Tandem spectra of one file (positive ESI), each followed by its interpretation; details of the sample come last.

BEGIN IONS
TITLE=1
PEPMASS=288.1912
83.0596 6 C4H7N2+
84.0800 11 C5H10N+
86.0960 100 C5H12N+
87.1006 5
105.0347 4
110.0748 7
116.0692 4 C5H10NO2+
118.0862 20 C5H12NO2+
120.0648 5 C4H10NO3+
120.0844 5
129.1020 19 C6H13N2O+
138.0546 5 C7H8NO2+
141.0947 5
143.1147 7
144.0675 4
162.0919 4 C10H12NO+
163.1135 4
171.1103 18
174.0818 4
175.0880 4
175.1086 16 C7H15N2O3+
188.0698 4
201.1180 5
228.1087 6
235.1121 4
243.1252 5
269.1506 5
277.0472 9
END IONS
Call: Tentative composition C13H26N3O4+. Likely class: Carboxylic acids and derivatives. Confidence 0.58. Elutes at 58 s.
Candidates for C13H25N3O4 [M+H]+, with the chance of each: Leu-Gly-Val, CC(C)CC(N)C(=O)NCC(=O)NC(C(=O)O)C(C)C: 20%; Ile-Gly-Val, CCC(C)C(N)C(=O)NCC(=O)NC(C(=O)O)C(C)C: 10%; Gly-Ile-Val, CCC(C)C(NC(=O)CN)C(=O)NC(C(=O)O)C(C)C: 8%; Gly-Leu-Val, CC(C)CC(NC(=O)CN)C(=O)NC(C(=O)O)C(C)C: 6%; other: 56%

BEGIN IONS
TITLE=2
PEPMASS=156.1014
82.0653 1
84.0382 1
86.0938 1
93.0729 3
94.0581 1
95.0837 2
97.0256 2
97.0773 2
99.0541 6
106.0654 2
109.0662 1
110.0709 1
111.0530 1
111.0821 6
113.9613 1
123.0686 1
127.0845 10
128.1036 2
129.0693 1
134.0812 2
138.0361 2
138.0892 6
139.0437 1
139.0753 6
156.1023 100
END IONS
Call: Tentative composition C8H14NO2+. Elutes at 59 s.

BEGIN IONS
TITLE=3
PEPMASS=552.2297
91.0536 3
110.0715 4
119.0500 3
136.0750 47 C8H10NO+
137.0803 4
159.0767 7 C6H11N2O3+
187.0727 3
203.1031 100 C8H15N2O4+
204.1055 7
209.0886 2
244.1300 5
261.1243 3
305.1140 4
350.1368 7
351.1378 2
366.1660 10
367.1705 3
447.1875 3
550.2626 2
552.2327 6 precursor
END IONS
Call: Tentatively CC(NC(=O)C(N)CC(=O)O)C(=O)NC(Cc1ccc(O)cc1)C(=O)N1CCCC1C(=O)NC(CO)C(=O)O or a related isomer (C24H33N5O10, [M+H]+). Likely class: Polypeptides. Confidence 0.54. Elutes at 59 s.
Candidates for C24H33N5O10 [M+H]+, with the chance of each: CC(NC(=O)C(N)CC(=O)O)C(=O)NC(Cc1ccc(O)cc1)C(=O)N1CCCC1C(=O)NC(CO)C(=O)O: 54%; other: 46%

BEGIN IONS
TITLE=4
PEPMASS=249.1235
84.0816 8 C5H10N+
86.0958 23 C5H12N+
93.0422 5
93.0682 5 C7H9+
102.0525 18
103.0549 7
110.0678 4
111.0718 4
117.0670 5 C4H9N2O2+
120.0804 100 C8H10N+
121.0841 7
124.0370 4
129.1012 5 C6H13N2O+
130.0717 4
136.0742 7 C8H10NO+
146.0961 5 C10H12N+
156.0770 15
175.1219 8 C11H15N2+
178.0904 6
183.0802 4
184.0762 5 C12H10NO+
193.1346 13 C11H17N2O+
206.0805 4
222.0980 4
229.0867 4
230.1028 4
247.1186 7
249.1253 8
END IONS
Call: Ion C13H17N2O3+, likely [M+H]+ of C13H16N2O3; structure open. Confidence 0.87. Elutes at 60 s.

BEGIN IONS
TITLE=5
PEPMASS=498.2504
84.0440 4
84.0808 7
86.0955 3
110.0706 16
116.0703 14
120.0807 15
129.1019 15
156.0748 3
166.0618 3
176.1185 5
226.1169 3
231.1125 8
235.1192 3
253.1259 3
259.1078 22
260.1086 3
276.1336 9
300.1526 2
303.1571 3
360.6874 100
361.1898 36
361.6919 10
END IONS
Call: Small ions: 120.0807 C8H10N+, 116.0703 C5H10NO2+, 84.0808 C5H10N+. No formula scored well. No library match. Elutes at 73 s.

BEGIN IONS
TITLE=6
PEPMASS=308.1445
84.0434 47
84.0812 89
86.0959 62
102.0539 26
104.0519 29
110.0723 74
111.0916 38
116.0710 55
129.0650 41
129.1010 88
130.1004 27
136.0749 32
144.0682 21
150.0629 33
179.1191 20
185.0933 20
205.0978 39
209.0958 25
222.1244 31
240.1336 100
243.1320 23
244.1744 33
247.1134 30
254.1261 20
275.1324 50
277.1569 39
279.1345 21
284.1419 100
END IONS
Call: Small ions: 116.0710 C5H10NO2+, 111.0916 C6H11N2+, 102.0539 C4H8NO2+, 86.0959 C5H12N+, 84.0812 C5H10N+. Possible markers: 86.0959 (leucine or isoleucine immonium), 84.0812 (lysine or pipecolate immonium). Ranked ion formulas (unconfirmed): C11H22N3O7+ 0.09. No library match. Elutes at 77 s.

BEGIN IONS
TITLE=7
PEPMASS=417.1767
86.0964 26 C5H12N+
125.0696 29 C6H9N2O+
130.0649 8 C9H8N+
132.0797 18 C9H10N+
144.0794 17 C10H10N+
156.0769 10 C6H10N3O2+
159.0916 69 C10H11N2+
169.1333 27 C9H17N2O+
183.1487 27 C10H19N2O+
197.1291 63 C10H17N2O2+
211.1445 38 C11H19N2O2+
219.1371 9 C14H19O2+
256.1447 89 C15H18N3O+
257.1481 10
284.1392 90 C16H18N3O2+
285.1442 15
303.0985 47 C15H15N2O5+
304.0999 9
310.2110 22
316.1864 100
317.1886 15
317.6812 34
318.1800 20 C17H24N3O3+
320.1237 70 C15H18N3O5+
321.1286 12
415.1814 15
415.2546 83
417.1767 77 precursor
END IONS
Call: Likely O=C(O)CC(NC(=O)C(Cc1c[nH]c2ccccc12)NC(=O)C1CCCN1)C(=O)O or a close isomer (C20H24N4O6, [M+H]+). Confidence 0.77. Elutes at 80 s.
Candidates for C20H24N4O6 [M+H]+, with the chance of each: O=C(O)CC(NC(=O)C(Cc1c[nH]c2ccccc12)NC(=O)C1CCCN1)C(=O)O: 77%; other: 23%

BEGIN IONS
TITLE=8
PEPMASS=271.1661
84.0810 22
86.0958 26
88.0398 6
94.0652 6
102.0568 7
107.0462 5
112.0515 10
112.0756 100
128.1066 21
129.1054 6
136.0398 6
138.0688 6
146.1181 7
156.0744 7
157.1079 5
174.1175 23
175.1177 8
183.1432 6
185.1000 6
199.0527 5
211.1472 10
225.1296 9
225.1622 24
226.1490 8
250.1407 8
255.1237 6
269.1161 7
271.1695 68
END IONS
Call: Small ions: 94.0652 C6H8N+, 88.0398 C3H6NO2+, 86.0958 C5H12N+, 84.0810 C5H10N+. Possible markers: 86.0958 (leucine or isoleucine immonium), 84.0810 (lysine or pipecolate immonium). Ranked ion formulas (unconfirmed): C13H23N2O4+ 0.50. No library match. Elutes at 86 s.

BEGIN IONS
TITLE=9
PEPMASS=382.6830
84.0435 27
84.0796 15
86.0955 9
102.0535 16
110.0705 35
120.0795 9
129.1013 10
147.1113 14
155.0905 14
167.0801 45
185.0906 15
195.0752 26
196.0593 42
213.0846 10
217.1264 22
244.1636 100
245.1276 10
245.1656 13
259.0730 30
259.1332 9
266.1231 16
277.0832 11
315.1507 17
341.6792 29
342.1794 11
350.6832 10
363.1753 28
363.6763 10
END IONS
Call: Small ions: 147.1113 C6H15N2O2+, 102.0535 C4H8NO2+, 86.0955 C5H12N+, 84.0796 C5H10N+. No formula scored well. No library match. Elutes at 127 s.

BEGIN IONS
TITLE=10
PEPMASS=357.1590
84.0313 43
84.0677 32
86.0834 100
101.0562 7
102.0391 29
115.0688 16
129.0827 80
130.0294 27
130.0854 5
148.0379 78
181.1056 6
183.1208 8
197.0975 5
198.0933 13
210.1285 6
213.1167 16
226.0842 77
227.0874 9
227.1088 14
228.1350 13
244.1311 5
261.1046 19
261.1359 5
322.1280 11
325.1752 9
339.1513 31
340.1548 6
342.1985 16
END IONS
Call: Ranked ion formulas (unconfirmed): C20H22FN2O3+ 0.48. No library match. Elutes at 136 s.

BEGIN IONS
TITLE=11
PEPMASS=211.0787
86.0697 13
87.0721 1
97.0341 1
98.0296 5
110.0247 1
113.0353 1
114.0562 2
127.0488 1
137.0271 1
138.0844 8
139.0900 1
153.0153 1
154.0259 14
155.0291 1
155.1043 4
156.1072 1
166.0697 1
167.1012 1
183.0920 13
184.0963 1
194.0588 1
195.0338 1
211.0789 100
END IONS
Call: Small ions: 86.0697 C3H8N3+. No formula scored well. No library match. Elutes at 146 s.

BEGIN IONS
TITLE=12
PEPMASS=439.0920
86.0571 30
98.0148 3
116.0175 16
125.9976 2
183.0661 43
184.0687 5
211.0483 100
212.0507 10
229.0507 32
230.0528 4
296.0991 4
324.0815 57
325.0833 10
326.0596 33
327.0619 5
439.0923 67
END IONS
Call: Ranked ion formulas (unconfirmed): C17H19N4O8S+ 0.13. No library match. Elutes at 155 s.

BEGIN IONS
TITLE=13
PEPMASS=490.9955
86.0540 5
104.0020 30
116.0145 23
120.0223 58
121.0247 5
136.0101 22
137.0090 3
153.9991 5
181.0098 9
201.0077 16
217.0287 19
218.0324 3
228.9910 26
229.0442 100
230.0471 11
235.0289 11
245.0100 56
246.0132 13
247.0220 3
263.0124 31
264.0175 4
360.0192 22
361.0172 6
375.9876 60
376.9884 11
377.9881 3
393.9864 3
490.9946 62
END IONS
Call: Probably not a sample metabolite as such: calcium adduct ion, CaC14H12N4O12Na+. Confidence 0.51. Elutes at 157 s.

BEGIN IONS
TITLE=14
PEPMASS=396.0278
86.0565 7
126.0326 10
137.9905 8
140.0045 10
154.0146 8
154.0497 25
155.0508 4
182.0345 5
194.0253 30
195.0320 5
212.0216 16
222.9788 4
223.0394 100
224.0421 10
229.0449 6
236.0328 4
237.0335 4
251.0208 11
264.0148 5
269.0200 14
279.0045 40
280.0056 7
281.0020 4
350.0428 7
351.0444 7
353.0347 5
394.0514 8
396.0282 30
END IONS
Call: Ranked ion formulas (unconfirmed): C18H10N3O6S+ 0.08. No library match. Elutes at 182 s.

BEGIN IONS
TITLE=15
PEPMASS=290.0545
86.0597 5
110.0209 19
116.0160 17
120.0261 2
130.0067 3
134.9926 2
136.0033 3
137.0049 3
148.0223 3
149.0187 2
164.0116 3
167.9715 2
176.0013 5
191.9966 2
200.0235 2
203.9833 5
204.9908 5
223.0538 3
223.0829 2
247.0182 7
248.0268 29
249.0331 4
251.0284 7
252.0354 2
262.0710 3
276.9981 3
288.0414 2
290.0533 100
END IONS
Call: Small ions: 86.0597 C4H8NO+. No formula scored well. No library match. Elutes at 197 s.

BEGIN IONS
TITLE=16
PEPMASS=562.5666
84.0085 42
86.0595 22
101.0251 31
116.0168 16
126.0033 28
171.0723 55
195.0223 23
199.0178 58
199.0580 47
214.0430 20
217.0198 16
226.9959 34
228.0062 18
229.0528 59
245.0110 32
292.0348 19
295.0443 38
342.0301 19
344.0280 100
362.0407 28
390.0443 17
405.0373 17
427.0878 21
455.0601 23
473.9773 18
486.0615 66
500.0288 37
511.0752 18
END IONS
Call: Small ions: 86.0595 C4H8NO+, 84.0085 C3H2NO2+. No formula scored well. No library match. Elutes at 214 s.

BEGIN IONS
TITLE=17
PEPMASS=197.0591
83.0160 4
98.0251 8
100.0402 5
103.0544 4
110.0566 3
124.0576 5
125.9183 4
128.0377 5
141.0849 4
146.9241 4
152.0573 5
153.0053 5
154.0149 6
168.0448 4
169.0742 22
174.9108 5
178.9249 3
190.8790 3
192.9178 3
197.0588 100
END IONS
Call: Small ions: 103.0544 C8H7+, 98.0251 C4H4NO2+. No formula scored well. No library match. Elutes at 294 s.

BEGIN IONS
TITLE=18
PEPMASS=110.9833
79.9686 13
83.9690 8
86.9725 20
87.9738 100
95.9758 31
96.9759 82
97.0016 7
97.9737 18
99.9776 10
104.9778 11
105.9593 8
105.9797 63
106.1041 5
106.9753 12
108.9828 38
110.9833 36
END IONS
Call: Reads as inorganic or metal-containing ion. Confidence 0.80. Elutes at 307 s.

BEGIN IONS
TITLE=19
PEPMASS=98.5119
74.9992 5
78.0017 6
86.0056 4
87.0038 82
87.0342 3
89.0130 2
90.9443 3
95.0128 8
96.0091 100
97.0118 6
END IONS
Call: No formula scored well. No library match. Elutes at 637 s.

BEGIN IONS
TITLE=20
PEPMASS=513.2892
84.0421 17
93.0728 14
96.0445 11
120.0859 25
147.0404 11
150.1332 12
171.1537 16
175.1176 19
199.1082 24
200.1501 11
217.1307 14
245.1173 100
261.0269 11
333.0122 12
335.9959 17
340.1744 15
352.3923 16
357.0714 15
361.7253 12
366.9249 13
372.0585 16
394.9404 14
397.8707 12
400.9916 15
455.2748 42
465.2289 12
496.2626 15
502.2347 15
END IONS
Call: Mass differences fit NH3 to 496.2626. Ranked ion formulas (unconfirmed): C28H41N4O3S+ 0.12. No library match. Elutes at 676 s.

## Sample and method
Organism listed for the study: Escherichia coli
Instrument: maXis 4G
Study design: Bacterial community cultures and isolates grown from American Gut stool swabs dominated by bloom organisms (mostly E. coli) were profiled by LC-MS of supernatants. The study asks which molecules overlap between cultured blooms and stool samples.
Extract: solid-phase extraction, methanol eluate
Medium: tryptic soy broth
Material: culture supernatant
Data set: AMG Bloom Attack
Repository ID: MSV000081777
